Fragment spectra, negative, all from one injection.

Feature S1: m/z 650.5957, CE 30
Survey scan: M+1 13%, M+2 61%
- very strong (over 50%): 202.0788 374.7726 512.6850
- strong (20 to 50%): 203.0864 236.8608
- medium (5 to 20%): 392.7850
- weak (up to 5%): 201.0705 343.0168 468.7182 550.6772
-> Reads as inorganic or metal-containing ion. (p = 0.80). Retention 7.1 min.

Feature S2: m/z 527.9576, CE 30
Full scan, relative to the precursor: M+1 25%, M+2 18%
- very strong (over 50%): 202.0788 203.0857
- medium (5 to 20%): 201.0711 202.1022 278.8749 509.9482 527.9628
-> Reads as inorganic or metal-containing ion. This scan alone may not settle the call. (p = 0.78). Retention 7.1 min.

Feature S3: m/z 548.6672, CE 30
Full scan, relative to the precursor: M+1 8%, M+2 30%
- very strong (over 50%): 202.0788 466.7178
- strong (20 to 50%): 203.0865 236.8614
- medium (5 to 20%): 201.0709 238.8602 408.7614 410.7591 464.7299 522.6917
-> Reads as inorganic or metal-containing ion. (p = 0.65). Retention 7.1 min.

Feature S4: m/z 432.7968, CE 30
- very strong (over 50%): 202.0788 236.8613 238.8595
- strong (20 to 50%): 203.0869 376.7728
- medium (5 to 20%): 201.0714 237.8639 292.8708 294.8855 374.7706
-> Reads as inorganic or metal-containing ion. (p = 0.80) The spectrum may be mixed. Retention 7.1 min.

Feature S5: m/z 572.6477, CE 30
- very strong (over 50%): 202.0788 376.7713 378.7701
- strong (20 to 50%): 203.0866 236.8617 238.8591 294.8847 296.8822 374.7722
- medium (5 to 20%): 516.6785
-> Reads as inorganic or metal-containing ion. (p = 0.80). Retention 7.2 min.

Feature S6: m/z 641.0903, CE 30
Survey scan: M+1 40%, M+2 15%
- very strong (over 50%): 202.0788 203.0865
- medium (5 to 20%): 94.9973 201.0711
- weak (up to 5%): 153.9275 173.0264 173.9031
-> Ranked ion formulas (unconfirmed): C29H25N2O11S2- 0.16. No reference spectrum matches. Retention 7.2 min.

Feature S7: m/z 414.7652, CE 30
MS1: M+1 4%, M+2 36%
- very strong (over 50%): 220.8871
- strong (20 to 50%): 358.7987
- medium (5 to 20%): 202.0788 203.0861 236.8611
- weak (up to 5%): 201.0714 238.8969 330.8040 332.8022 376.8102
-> Reads as inorganic or metal-containing ion. (p = 0.80). Retention 7.2 min.

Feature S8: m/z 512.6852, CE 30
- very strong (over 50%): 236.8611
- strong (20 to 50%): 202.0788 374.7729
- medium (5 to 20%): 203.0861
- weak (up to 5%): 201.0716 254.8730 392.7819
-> Reads as inorganic or metal-containing ion. (p = 0.80). Retention 7.3 min.

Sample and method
MS platform: Thermo Orbitrap Exploris 120
Preparation in this study: Cells scraped in cold 80% methanol, sonicated, dried under nitrogen, reconstituted; HILIC (BEH Amide) negative-mode Orbitrap Exploris 120, m/z 70-1050, MS2 HCD; pooled QC injected every 10 runs.
Run type: pooled QC
Sample: material: Tumor cells; chromatography: HILIC; ACQUITY UPLC BEH Amide (150 x 2.1 mm, 1.7 μm)
Title: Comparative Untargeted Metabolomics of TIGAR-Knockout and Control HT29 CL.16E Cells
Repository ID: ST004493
